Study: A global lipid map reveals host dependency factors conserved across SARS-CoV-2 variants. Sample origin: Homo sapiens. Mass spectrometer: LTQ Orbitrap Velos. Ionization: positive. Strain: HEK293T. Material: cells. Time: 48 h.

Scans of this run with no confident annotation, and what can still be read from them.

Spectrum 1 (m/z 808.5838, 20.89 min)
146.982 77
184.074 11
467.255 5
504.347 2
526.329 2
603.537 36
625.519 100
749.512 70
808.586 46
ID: Tentative composition C44H84NNaO8P+. (p = 0.64).
Peak assignments: m/z 146.982 C2H5NaO4P+; m/z 467.255 C23H41NaO6P+; m/z 603.537 C39H71O4+; m/z 749.512 C41H75NaO8P+ loss of C3H9N; m/z 808.586 precursor

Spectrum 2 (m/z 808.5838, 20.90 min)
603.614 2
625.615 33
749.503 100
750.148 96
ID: Tentative composition C44H84NNaO8P+. This scan alone may not settle the call.

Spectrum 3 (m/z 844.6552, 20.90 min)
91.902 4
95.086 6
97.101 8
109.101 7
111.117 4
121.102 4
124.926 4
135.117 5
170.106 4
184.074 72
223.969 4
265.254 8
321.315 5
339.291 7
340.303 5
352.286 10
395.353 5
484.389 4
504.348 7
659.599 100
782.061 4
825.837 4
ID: Small ions: 109.101 C8H13+, 97.101 C7H13+, 95.086 C7H11+.
